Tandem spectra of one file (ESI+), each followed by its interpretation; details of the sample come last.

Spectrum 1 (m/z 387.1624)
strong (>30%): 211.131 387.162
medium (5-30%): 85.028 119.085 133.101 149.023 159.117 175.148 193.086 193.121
Tentative composition C16H28NaO9+. (p = 0.56). tR 2.9 min.

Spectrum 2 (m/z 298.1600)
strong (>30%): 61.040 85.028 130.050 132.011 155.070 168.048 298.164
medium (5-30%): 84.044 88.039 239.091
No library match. Formula: undetermined. Low-mass fragments fit 88.039 C3H6NO2+, 85.028 C4H5O2+, 84.044 C4H6NO+. Often a marker: 84.044 (glutamate or glutamine fragment); isomers are possible. tR 3.0 min.

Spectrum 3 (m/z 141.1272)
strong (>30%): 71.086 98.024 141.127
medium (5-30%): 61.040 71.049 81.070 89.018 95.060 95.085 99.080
C9H17O+; most likely C9H16O as [M+H]+. No structure assigned. tR 2.9 min.

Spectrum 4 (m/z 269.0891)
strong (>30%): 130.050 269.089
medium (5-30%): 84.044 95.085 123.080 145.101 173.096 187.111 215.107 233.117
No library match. Formula: undetermined. Low-mass fragments fit 145.101 C11H13+, 130.050 C5H8NO3+, 123.080 C8H11O+, 95.085 C7H11+, 84.044 C4H6NO+. Often a marker: 84.044 (glutamate or glutamine fragment); isomers are possible. tR 3.0 min.

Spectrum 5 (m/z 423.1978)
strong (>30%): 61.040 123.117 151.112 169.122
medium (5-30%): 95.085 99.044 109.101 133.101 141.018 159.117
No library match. Formula candidates: C17H31N2O10+ 0.31. Low-mass fragments fit 159.117 C12H15+, 151.112 C10H15O+, 123.117 C9H15+, 109.101 C8H13+, 95.085 C7H11+. tR 3.1 min.

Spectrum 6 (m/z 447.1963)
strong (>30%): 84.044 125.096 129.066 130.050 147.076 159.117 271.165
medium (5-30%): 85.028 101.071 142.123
Assigned ions: 271.165 C13H23N2O4+, 130.050 C5H8NO3+, 129.066 C5H9N2O2+, 125.096 C8H13O+. C19H31N2O10+; most likely C19H30N2O10 as [M+H]+. No structure assigned. (p = 0.81). tR 3.0 min.

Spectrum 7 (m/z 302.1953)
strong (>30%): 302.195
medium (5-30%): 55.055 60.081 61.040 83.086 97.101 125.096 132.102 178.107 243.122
C15H28NO5+; most likely C15H27NO5 as [M+H]+. No structure assigned. A better scan would help confirm this. (p = 0.73). tR 2.9 min.

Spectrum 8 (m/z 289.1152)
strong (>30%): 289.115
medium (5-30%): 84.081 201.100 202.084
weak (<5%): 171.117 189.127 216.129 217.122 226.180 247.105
Fragment formulas: 201.100 C10H14N2NaO+, 84.081 C5H10N+. C13H18N2NaO4+; most likely C13H18N2O4 as [M+Na]+. No structure assigned. Class: Carboxylic acids and derivatives. (p = 0.76). tR 3.0 min.

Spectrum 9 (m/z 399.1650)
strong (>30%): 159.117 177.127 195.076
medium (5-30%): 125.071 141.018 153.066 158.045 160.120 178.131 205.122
Tentative composition C20H23N4O5+. A better scan would help confirm this. (p = 0.73). tR 3.1 min.
Chance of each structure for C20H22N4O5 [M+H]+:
O=C(CC1NC(=O)C2CCCN2C1=O)NC(Cc1c[nH]c2ccccc12)C(=O)O (in silico): 0.13
not listed: 0.87

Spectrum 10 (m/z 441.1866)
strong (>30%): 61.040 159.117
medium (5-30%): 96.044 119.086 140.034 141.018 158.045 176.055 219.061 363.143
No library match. Formula candidates: C20H29N2O9+ 0.66. The first would be C20H28N2O9 as [M+H]+. Under C20H29N2O9+: main product ions: 176.055 C6H10NO5+, 159.117 C12H15+, 158.045 C6H8NO4+, 141.018 C6H5O4+, 140.034 C6H6NO3+, 96.044 C5H6NO+. tR 3.0 min.

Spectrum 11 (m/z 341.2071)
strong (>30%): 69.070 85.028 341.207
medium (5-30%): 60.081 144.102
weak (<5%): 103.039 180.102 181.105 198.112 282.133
Tentative composition C17H29N2O5+. A better scan would help confirm this. (p = 0.72). tR 2.9 min.

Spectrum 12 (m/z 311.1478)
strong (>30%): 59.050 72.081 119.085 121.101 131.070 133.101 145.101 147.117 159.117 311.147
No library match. Formula: undetermined. Low-mass fragments fit 133.101 C10H13+, 131.070 C6H11O3+, 119.085 C9H11+, 72.081 C4H10N+, 59.050 C3H7O+. tR 2.9 min.

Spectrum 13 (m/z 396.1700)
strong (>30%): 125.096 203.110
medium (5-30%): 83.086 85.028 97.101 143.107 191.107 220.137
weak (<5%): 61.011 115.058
Tentative composition C16H30NO8S+. (p = 0.78). tR 3.0 min.

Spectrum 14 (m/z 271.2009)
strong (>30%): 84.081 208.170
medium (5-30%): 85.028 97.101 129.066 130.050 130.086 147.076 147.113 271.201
Assigned ions: 208.170 C13H22NO+, 147.076 C5H11N2O3+, 130.086 C6H12NO2+, 130.050 C5H8NO3+, 85.028 C4H5O2+, 84.081 C5H10N+. Tentative composition C14H27N2O3+. (p = 0.51). tR 2.9 min.

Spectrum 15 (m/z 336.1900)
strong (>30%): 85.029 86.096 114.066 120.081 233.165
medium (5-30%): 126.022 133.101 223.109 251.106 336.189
[M+H]+ of C17H25N3O4; a weak lead is Leu-Phe-Gly, CC(C)CC(N)C(=O)NC(Cc1ccccc1)C(=O)NCC(=O)O or something close to it. (p = 0.51). tR 3.1 min.
Chance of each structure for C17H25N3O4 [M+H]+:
Leu-Phe-Gly, CC(C)CC(N)C(=O)NC(Cc1ccccc1)C(=O)NCC(=O)O: 0.19
not listed: 0.81

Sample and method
Organism or sample type: Homo sapiens
Instrument: Q Exactive
Study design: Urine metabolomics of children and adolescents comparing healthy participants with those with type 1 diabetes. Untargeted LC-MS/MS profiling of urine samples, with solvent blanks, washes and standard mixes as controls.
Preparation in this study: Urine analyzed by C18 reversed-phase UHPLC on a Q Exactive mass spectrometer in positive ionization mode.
Run details: method: C18 RP-UHPLC positive mode, Q Exactive; material: urine; clinical group: healthy
Study: SEED Grants - - Urine
MassIVE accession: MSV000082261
